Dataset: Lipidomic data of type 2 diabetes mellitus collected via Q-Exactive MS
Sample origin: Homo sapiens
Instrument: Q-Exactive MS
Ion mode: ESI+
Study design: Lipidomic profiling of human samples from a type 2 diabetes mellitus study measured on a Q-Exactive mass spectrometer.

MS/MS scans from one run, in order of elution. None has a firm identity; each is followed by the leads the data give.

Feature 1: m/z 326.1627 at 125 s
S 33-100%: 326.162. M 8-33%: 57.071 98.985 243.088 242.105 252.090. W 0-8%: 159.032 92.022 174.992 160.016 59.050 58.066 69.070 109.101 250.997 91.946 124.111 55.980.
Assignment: Best ion formula, uncertain: C17H20N5O2+. (p = 0.72)

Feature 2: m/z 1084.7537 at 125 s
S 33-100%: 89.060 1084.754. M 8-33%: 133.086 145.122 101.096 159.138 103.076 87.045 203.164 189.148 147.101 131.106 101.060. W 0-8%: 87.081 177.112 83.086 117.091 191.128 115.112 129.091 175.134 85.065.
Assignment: Low-mass fragments fit 133.086 C6H13O3+, 101.096 C6H13O+, 89.060 C4H9O2+. Commonly read as 133.086 (polyethylene glycol unit), 89.060 (polyethylene glycol unit), though other structures fit.

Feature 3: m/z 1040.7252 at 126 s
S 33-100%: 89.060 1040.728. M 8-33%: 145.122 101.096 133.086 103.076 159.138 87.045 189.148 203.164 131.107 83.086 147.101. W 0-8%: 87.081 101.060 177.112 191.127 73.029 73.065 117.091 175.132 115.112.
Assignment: Low-mass fragments fit 133.086 C6H13O3+, 101.096 C6H13O+, 89.060 C4H9O2+. Commonly read as 133.086 (polyethylene glycol unit), 89.060 (polyethylene glycol unit), though other structures fit.

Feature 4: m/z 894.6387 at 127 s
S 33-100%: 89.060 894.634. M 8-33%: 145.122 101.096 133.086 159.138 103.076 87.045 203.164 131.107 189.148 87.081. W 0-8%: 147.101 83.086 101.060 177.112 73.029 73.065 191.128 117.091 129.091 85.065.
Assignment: Best ion formula, uncertain: C43H92NO17+. (p = 0.57)

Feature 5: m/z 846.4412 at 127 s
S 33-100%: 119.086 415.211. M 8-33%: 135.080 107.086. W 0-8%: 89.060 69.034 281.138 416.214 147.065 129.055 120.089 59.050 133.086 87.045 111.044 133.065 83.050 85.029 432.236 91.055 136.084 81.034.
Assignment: Best ion formula, uncertain: C48H64NO12+. This ion alone may not settle the call. (p = 0.72)

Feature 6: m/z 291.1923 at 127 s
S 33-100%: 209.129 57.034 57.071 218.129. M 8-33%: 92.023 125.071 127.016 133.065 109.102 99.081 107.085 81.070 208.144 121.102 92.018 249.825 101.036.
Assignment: Low-mass fragments fit 109.102 C8H13+, 99.081 C6H11O+, 81.070 C6H9+.

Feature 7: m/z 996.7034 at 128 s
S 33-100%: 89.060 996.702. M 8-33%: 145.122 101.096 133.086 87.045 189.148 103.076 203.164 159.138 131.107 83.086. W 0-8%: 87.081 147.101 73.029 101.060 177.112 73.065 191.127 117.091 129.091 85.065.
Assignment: Low-mass fragments fit 133.086 C6H13O3+, 101.096 C6H13O+, 89.060 C4H9O2+. Commonly read as 133.086 (polyethylene glycol unit), 89.060 (polyethylene glycol unit), though other structures fit.

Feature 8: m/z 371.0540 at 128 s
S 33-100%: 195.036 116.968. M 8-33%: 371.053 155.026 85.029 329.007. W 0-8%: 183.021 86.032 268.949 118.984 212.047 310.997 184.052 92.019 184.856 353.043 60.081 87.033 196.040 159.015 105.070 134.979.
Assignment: Reads as metal adduct ion. (p = 0.78)
